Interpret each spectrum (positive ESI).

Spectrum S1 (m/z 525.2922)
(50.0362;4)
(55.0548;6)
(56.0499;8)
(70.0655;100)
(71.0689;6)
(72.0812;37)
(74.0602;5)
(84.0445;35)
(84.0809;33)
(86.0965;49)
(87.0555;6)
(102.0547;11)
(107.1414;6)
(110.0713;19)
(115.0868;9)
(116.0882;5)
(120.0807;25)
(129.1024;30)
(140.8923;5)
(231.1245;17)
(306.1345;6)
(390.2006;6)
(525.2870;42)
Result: Small ions: 129.1024 C6H13N2O+, 120.0807 C8H10N+, 115.0868 C5H11N2O+, 110.0713 C5H8N3+, 102.0547 C4H8NO2+, 87.0555 C3H7N2O+, 86.0965 C5H12N+, 84.0809 C5H10N+, 84.0445 C4H6NO+, 74.0602 C3H8NO+, 72.0812 C4H10N+, 70.0655 C4H8N+, 56.0499 C3H6N+. Commonly read as 120.0807 (phenylalanine immonium), 110.0713 (histidine immonium), 86.0965 (leucine or isoleucine immonium), though other structures fit. Candidate ion formulas, none certain: C25H41N4O8+, score 0.15. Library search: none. Retention time: 175 s.

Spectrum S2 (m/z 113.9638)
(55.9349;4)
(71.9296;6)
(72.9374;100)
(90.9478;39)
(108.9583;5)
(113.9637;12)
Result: Likely inorganic or metal-containing ion. (p = 0.80). Retention time: 178 s.

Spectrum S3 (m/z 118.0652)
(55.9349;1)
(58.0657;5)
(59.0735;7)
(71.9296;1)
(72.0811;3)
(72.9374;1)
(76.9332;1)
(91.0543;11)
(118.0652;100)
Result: Ion formula C8H8N+; adduct and structure open. A better scan would help confirm this. Retention time: 178 s.

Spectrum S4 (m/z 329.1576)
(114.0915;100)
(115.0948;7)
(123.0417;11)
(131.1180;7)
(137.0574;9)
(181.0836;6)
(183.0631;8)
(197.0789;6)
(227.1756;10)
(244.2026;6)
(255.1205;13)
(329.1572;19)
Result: Best ion formula, uncertain: C14H26NaO7+. A better scan would help confirm this. Much of the strong signal is not assigned to this ion. Retention time: 183 s.

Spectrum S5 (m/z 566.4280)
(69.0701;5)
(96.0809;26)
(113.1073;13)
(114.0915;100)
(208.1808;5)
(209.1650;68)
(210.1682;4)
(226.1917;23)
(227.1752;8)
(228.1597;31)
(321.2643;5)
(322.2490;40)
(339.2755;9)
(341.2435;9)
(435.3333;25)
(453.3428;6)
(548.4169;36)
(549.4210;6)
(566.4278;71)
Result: [M+H]+ of C30H55N5O5; best candidate, uncertain: O=C1CCCCCNC(=O)CCCCCNC(=O)CCCCCNC(=O)CCCCCNC(=O)CCCCCN1. (p = 0.58). Retention time: 189 s.
Structure candidates for C30H55N5O5 [M+H]+, most likely first: O=C1CCCCCNC(=O)CCCCCNC(=O)CCCCCNC(=O)CCCCCNC(=O)CCCCCN1, p=0.58; something else, p=0.42
Assigned peaks: 69.0701: C5H9+; 96.0809: C6H10N+; 113.1073: C6H13N2+; 114.0915: C6H12NO+; 208.1808: C12H22N3+; 209.1650: C12H21N2O+; 226.1917: C12H24N3O+; 227.1752: C12H23N2O2+; 228.1597: C12H22NO3+; 322.2490: C18H32N3O2+; 339.2755: C18H35N4O2+; 341.2435: C18H33N2O4+; 435.3333: C24H43N4O3+; 453.3428: C24H45N4O4+; 548.4169: C30H54N5O4+ (loss of H2O); 566.4278: C30H56N5O5+ (precursor)

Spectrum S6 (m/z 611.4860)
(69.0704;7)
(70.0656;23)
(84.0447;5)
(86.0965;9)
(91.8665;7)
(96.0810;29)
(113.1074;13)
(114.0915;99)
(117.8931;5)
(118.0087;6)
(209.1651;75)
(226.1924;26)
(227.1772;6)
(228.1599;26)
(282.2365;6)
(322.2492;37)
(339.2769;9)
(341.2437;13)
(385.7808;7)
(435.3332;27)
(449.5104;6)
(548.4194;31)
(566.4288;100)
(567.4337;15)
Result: Losses from the precursor: C2H7N to 566.4288. Small ions: 114.0915 C6H12NO+, 113.1074 C6H13N2+, 96.0810 C6H10N+, 86.0965 C5H12N+, 84.0447 C4H6NO+, 70.0656 C4H8N+. Commonly read as 70.0656 (proline immonium), though other structures fit. Candidate ion formulas, none certain: C32H63N6O5+, score 0.12. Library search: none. Retention time: 190 s.

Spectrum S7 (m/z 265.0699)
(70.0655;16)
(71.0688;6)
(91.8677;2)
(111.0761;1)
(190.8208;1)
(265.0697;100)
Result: Ion formula C12H10N4NaO2+; adduct and structure open. Another ion of the same compound would help confirm this. Retention time: 194 s.

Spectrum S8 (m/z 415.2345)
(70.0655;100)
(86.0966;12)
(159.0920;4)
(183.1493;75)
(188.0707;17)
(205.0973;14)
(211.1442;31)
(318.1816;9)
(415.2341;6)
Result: Tentatively CCC(C)C(NC(=O)C1CCCN1)C(=O)NC(Cc1c[nH]c2ccccc12)C(=O)O or a related isomer (C22H30N4O4, [M+H]+). (p = 0.53). Retention time: 195 s.
Structure candidates for C22H30N4O4 [M+H]+, most likely first: CC(C)CC(NC(=O)C1CCCN1)C(=O)NC(Cc1c[nH]c2ccccc12)C(=O)O, p=0.23; CCC(C)C(NC(=O)C1CCCN1)C(=O)NC(Cc1c[nH]c2ccccc12)C(=O)O, p=0.10; something else, p=0.67
Assigned peaks: 70.0655: C4H8N+; 86.0966: C5H12N+; 159.0920: C10H11N2+; 183.1493: C10H19N2O+; 188.0707: C11H10NO2+; 205.0973: C11H13N2O2+; 211.1442: C11H19N2O2+; 318.1816: C17H24N3O3+ (loss of C5H7NO); 415.2341: C22H31N4O4+ (precursor)

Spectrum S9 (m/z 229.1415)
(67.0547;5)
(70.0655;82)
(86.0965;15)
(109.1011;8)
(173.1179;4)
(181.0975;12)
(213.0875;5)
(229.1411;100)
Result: Small ions: 173.1179 C9H17O3+, 109.1011 C8H13+, 86.0965 C5H12N+, 70.0655 C4H8N+. Commonly read as 86.0965 (leucine or isoleucine immonium), 70.0655 (proline immonium), though other structures fit. Formula: undetermined. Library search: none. Retention time: 197 s.

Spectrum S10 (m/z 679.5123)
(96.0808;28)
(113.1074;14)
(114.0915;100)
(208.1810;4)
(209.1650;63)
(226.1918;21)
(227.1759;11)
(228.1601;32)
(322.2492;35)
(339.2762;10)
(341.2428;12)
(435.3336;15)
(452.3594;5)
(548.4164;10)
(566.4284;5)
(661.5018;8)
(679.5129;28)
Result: Best ion formula, uncertain: C36H67N6O6+. A better scan would help confirm this. (p = 0.88). Retention time: 200 s.
Assigned peaks: 96.0808: C6H10N+; 113.1074: C6H13N2+; 114.0915: C6H12NO+; 208.1810: C12H22N3+; 209.1650: C12H21N2O+; 226.1918: C12H24N3O+; 227.1759: C12H23N2O2+; 228.1601: C12H22NO3+; 322.2492: C18H32N3O2+; 339.2762: C18H35N4O2+; 435.3336: C24H43N4O3+; 452.3594: C24H46N5O3+; 548.4164: C30H54N5O4+; 566.4284: C30H56N5O5+; 661.5018: C36H65N6O5+ (loss of H2O); 679.5129: C36H67N6O6+ (precursor)

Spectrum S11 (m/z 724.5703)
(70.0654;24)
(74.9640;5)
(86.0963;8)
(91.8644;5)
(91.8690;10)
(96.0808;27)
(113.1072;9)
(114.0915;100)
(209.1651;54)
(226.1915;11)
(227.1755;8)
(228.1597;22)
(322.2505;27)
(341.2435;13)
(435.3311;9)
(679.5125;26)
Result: Losses from the precursor: C2H7N to 679.5125. Small ions: 114.0915 C6H12NO+, 113.1072 C6H13N2+, 96.0808 C6H10N+, 86.0963 C5H12N+, 70.0654 C4H8N+. Commonly read as 70.0654 (proline immonium), though other structures fit. Formula: undetermined. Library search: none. Retention time: 201 s.

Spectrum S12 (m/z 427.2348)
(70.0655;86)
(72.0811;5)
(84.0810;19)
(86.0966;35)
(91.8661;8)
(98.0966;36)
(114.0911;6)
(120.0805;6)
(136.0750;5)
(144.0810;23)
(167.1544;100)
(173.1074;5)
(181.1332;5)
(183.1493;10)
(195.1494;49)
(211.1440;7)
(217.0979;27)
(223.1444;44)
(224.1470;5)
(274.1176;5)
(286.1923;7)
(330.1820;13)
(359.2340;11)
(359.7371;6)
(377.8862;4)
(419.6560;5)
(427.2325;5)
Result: Ion C23H31N4O4+, likely [M+H]+ of C23H30N4O4; structure open. (p = 0.72). Retention time: 202 s.
Assigned peaks: 70.0655: C4H8N+; 72.0811: C4H10N+; 84.0810: C5H10N+; 86.0966: C5H12N+; 98.0966: C6H12N+; 114.0911: C6H12NO+; 120.0805: C8H10N+; 136.0750: C8H10NO+; 144.0810: C10H10N+; 167.1544: C10H19N2+; 173.1074: C11H13N2+; 181.1332: C10H17N2O+; 183.1493: C10H19N2O+; 195.1494: C11H19N2O+; 211.1440: C11H19N2O2+; 217.0979: C12H13N2O2+; 223.1444: C12H19N2O2+; 286.1923: C17H24N3O+; 330.1820: C18H24N3O3+ (loss of C5H7NO); 359.2340: C21H31N2O3+ (loss of C2N2O); 427.2325: C23H31N4O4+ (precursor)

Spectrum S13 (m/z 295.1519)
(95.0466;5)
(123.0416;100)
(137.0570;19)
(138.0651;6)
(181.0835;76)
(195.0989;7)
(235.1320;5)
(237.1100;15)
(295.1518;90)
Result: Best ion formula, uncertain: C14H24NaO5+. (p = 0.75). Retention time: 203 s.
Assigned peaks: 95.0466: C4H8NaO+; 123.0416: C5H8NaO2+; 137.0570: C6H10NaO2+; 181.0835: C8H14NaO3+; 195.0989: C9H16NaO3+; 237.1100: C11H18NaO4+ (loss of C3H6O); 295.1518: C14H24NaO5+ (precursor)

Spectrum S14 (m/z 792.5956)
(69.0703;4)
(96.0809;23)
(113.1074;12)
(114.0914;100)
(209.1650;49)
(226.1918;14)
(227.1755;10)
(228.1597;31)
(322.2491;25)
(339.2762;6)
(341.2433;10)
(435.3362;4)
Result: Small ions: 114.0914 C6H12NO+, 113.1074 C6H13N2+, 96.0809 C6H10N+. Formula: undetermined. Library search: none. Retention time: 208 s.

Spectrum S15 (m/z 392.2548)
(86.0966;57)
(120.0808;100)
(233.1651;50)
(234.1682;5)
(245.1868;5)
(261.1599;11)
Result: Tentatively Phe-Leu-Leu, CC(C)CC(NC(=O)C(CC(C)C)NC(=O)C(N)Cc1ccccc1)C(=O)O or a related isomer (C21H33N3O4, [M+H]+). (p = 0.53). Retention time: 211 s.
Structure candidates for C21H33N3O4 [M+H]+, most likely first: Phe-Leu-Leu, CC(C)CC(NC(=O)C(CC(C)C)NC(=O)C(N)Cc1ccccc1)C(=O)O, p=0.34; Phe-Leu-Ile, CCC(C)C(NC(=O)C(CC(C)C)NC(=O)C(N)Cc1ccccc1)C(=O)O, p=0.14; Phe-Ile-Leu, CCC(C)C(NC(=O)C(N)Cc1ccccc1)C(=O)NC(CC(C)C)C(=O)O, p=0.08; Phe-Ile-Ile, CCC(C)C(NC(=O)C(NC(=O)C(N)Cc1ccccc1)C(C)CC)C(=O)O, p=0.05; something else, p=0.39
Assigned peaks: 86.0966: C5H12N+; 120.0808: C8H10N+; 233.1651: C14H21N2O+; 245.1868: C12H25N2O3+; 261.1599: C15H21N2O2+

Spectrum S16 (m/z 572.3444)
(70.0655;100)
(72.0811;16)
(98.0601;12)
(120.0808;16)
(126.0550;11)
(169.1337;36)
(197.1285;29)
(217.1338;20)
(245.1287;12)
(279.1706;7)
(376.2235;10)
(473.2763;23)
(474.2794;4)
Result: Tentatively CC(C)CC(NC(=O)C(Cc1ccccc1)NC(=O)C1CCCN1C(=O)C1CCCN1C(=O)C(N)C(C)C)C(=O)O or a related isomer (C30H45N5O6, [M+H]+). Class: Polypeptides. (p = 0.62). Retention time: 212 s.
Structure candidates for C30H45N5O6 [M+H]+, most likely first: CC(C)CC(NC(=O)C(Cc1ccccc1)NC(=O)C1CCCN1C(=O)C1CCCN1C(=O)C(N)C(C)C)C(=O)O, p=0.62; something else, p=0.38
Assigned peaks: 70.0655: C4H8N+; 72.0811: C4H10N+; 98.0601: C5H8NO+; 120.0808: C8H10N+; 126.0550: C6H8NO2+; 169.1337: C9H17N2O+; 197.1285: C10H17N2O2+; 217.1338: C13H17N2O+; 245.1287: C14H17N2O2+; 279.1706: C15H23N2O3+; 376.2235: C20H30N3O4+; 473.2763: C25H37N4O5+ (loss of C5H9NO)

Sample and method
Species: Pseudomonas psychrophila
Mass spectrometer: Q Exactive
Preparation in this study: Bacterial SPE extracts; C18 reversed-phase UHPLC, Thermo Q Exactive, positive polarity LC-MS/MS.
Method: C18 RP, positive, Q Exactive
Title: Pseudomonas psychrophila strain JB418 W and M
